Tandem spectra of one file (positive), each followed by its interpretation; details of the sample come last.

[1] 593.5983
strong (>30%): 310.3112 [C20H40NO+] 593.5988 [C38H77N2O2+ (precursor)]
medium (5-30%): 309.3270 [C20H41N2+] 311.3145 327.3423 328.3395 590.3984
weak (<5%): 82.9432 90.9753 99.0766 162.9929 175.1246 256.8188 286.9816 312.3143 338.1141 372.2383 529.2244 591.3480 591.3945
[M+H]+ of C38H76N2O2; a weak lead is CCCCCCCCCCCCCCCCCC(=O)NCCNC(=O)CCCCCCCCCCCCCCCCC or something close to it. A better scan would help confirm this. Observed at 653 s.
Ranked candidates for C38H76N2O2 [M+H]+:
CCCCCCCCCCCCCCCCCC(=O)NCCNC(=O)CCCCCCCCCCCCCCCCC (63%)
CC(C)CCCCCCCCCCCCCCC(=O)NCCNC(=O)CCCCCCCCCCCCCCC(C)C (4%)
none of these (33%)

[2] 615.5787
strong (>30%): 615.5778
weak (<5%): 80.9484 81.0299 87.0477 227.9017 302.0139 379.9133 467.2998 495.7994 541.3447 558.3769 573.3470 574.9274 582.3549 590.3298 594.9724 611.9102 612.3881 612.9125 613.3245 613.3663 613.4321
Tentative composition C38H76N2NaO2+. This ion alone may not settle the call. Observed at 648 s.

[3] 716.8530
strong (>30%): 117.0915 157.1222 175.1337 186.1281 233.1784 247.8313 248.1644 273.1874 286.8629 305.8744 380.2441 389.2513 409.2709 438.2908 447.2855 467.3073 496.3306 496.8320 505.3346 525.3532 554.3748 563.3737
Small ions: 157.1222 C9H17O2+, 117.0915 C6H13O2+. No formula scored well. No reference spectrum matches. Observed at 654 s.

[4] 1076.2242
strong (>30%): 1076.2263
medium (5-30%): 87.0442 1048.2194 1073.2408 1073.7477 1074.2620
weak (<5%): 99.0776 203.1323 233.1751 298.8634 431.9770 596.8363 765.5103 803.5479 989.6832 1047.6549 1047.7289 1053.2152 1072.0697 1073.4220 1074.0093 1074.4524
Small ions: 87.0442 C4H7O2+. No formula scored well. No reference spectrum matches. Observed at 641 s.

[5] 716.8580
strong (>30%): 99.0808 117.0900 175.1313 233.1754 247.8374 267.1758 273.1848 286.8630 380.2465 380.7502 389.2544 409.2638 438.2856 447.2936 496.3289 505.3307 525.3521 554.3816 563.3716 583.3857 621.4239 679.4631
Small ions: 99.0808 C6H11O+. No formula scored well. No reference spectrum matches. Observed at 654 s.

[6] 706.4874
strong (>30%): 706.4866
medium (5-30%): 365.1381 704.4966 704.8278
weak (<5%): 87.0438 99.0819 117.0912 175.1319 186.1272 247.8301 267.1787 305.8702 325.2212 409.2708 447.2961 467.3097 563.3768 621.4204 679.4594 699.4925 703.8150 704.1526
Small ions: 117.0912 C6H13O2+, 87.0438 C4H7O2+. No formula scored well. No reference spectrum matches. Observed at 629 s.

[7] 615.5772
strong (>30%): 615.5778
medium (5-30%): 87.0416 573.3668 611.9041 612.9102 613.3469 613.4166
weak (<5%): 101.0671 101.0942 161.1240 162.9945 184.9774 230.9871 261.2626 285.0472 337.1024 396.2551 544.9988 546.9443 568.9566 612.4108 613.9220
Tentative composition C38H76N2NaO2+. This ion alone may not settle the call. Observed at 646 s.

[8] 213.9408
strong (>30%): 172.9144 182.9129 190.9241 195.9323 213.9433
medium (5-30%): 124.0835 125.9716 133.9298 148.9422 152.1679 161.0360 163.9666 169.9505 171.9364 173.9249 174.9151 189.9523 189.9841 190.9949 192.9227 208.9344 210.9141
Likely inorganic or metal-containing ion. Observed at 664 s.

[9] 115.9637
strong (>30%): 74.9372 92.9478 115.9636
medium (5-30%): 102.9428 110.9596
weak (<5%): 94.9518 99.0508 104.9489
Likely inorganic or metal-containing ion. Observed at 664 s.

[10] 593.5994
strong (>30%): 310.3109 [C20H40NO+] 593.5983 [C38H77N2O2+ (precursor)]
medium (5-30%): 282.2799 [C18H36NO+] 309.3302 310.8406 311.3077 312.3177 327.3369 [C20H43N2O+] 328.3368 337.1148 590.4063 591.3622
weak (<5%): 134.8848 162.9875 302.2045 310.3554 340.3660 354.9734 385.9377 440.4150 468.9907 591.5422
C38H77N2O2+; most likely C38H76N2O2 as [M+H]+. No structure assigned. Likely class: Fatty Acyls. Observed at 650 s.
Ranked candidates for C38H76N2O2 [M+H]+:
CCCCCCCCCCCCCCCCCC(=O)NCCNC(=O)CCCCCCCCCCCCCCCCC (48%)
CC(C)CCCCCCCCCCCCCCC(=O)NCCNC(=O)CCCCCCCCCCCCCCC(C)C (7%)
none of these (45%)

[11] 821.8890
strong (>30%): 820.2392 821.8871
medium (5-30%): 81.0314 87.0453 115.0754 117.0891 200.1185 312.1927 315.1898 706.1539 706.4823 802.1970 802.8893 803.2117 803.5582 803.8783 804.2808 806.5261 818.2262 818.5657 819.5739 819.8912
Losses from the precursor: H2O to 803.8783. Small ions: 115.0754 C6H11O2+. No formula scored well. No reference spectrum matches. Observed at 635 s.

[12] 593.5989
strong (>30%): 310.3099 [C20H40NO+] 593.5999 [C38H77N2O2+ (precursor)]
medium (5-30%): 309.3281 311.3158 312.3250 [C20H42NO+] 327.3408 328.3317 591.4061
weak (<5%): 161.1049 217.7974 219.8105 226.9477 246.1020 311.3773 323.3238 327.3830 337.0938 482.6911 496.5119 590.3549 590.4032 591.3555
[M+H]+ of C38H76N2O2; a weak lead is CCCCCCCCCCCCCCCCCC(=O)NCCNC(=O)CCCCCCCCCCCCCCCCC or something close to it. A better scan would help confirm this. Observed at 652 s.
Ranked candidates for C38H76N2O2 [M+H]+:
CCCCCCCCCCCCCCCCCC(=O)NCCNC(=O)CCCCCCCCCCCCCCCCC (62%)
CC(C)CCCCCCCCCCCCCCC(=O)NCCNC(=O)CCCCCCCCCCCCCCC(C)C (7%)
none of these (31%)

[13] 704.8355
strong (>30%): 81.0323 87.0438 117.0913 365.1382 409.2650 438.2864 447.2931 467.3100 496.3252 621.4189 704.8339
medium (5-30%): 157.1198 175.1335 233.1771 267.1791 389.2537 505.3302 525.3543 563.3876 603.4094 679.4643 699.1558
Small ions: 117.0913 C6H13O2+, 87.0438 C4H7O2+. No formula scored well. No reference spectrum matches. Observed at 629 s.

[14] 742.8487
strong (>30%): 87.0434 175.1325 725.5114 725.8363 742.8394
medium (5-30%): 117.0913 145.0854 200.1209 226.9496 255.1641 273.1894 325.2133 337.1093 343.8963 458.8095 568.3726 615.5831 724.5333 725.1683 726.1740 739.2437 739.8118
Small ions: 117.0913 C6H13O2+, 87.0434 C4H7O2+. No formula scored well. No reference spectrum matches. Observed at 656 s.

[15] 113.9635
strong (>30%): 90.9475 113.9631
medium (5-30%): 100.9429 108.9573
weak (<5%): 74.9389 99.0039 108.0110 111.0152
Likely inorganic or metal-containing ion. Observed at 666 s.

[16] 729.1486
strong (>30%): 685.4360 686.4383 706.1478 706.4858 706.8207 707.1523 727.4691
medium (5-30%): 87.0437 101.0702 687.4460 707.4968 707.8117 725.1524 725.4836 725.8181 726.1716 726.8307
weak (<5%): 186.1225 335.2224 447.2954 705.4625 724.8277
Small ions: 101.0702 C4H9N2O+, 87.0437 C4H7O2+. No formula scored well. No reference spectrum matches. Observed at 634 s.

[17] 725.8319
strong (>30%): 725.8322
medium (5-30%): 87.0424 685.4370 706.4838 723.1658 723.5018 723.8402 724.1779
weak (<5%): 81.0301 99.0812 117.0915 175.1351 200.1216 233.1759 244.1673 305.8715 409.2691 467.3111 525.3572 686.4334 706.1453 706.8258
Small ions: 117.0915 C6H13O2+, 99.0812 C6H11O+. No formula scored well. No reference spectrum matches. Observed at 644 s.

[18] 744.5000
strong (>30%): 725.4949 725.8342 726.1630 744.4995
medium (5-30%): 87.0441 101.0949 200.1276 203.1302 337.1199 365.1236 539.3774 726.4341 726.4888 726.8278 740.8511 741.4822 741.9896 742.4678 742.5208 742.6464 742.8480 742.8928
Losses from the precursor: H2O to 726.4888. Small ions: 87.0441 C4H7O2+. No formula scored well. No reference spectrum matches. Observed at 653 s.

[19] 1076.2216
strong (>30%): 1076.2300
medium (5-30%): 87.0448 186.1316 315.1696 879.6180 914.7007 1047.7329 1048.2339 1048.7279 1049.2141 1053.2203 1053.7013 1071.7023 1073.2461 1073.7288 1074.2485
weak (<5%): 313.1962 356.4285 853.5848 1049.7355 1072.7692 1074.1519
Losses from the precursor: HCN to 1049.2141. Small ions: 87.0448 C4H7O2+. No formula scored well. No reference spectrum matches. Observed at 639 s.

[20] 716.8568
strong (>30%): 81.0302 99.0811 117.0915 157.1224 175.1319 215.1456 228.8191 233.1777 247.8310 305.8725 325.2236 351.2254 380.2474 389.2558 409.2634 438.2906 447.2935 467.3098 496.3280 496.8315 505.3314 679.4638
Small ions: 157.1224 C9H17O2+, 117.0915 C6H13O2+, 99.0811 C6H11O+. No formula scored well. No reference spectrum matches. Observed at 658 s.

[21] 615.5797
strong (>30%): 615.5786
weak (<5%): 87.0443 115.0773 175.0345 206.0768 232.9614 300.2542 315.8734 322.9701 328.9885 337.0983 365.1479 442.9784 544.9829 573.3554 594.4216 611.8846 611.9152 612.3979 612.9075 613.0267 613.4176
Tentative composition C38H76N2NaO2+. This ion alone may not settle the call. Observed at 649 s.

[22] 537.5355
strong (>30%): 282.2802 [C18H36NO+] 537.5366 [C34H69N2O2+ (precursor)]
medium (5-30%): 281.2965 283.2828 299.3065 [C18H39N2O+] 300.3116
[M+H]+ of C34H68N2O2; a weak lead is N-[2-(hexadecanoylamino)ethyl]hexadecanamide, CCCCCCCCCCCCCCCC(=O)NCCNC(=O)CCCCCCCCCCCCCCC or something close to it. Likely class: Fatty Acyls. Observed at 628 s.
Ranked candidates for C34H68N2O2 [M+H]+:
N-[2-(hexadecanoylamino)ethyl]hexadecanamide, CCCCCCCCCCCCCCCC(=O)NCCNC(=O)CCCCCCCCCCCCCCC (68%)
none of these (32%)

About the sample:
Source: Homo sapiens
Instrument: maXis
Preparation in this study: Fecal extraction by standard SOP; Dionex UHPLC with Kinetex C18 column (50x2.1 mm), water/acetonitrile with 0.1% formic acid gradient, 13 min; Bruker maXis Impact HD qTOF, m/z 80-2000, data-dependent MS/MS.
Material: feces
Data set: Danone fermentation study
Keywords: fecal, fermentation, fermented foods
MassIVE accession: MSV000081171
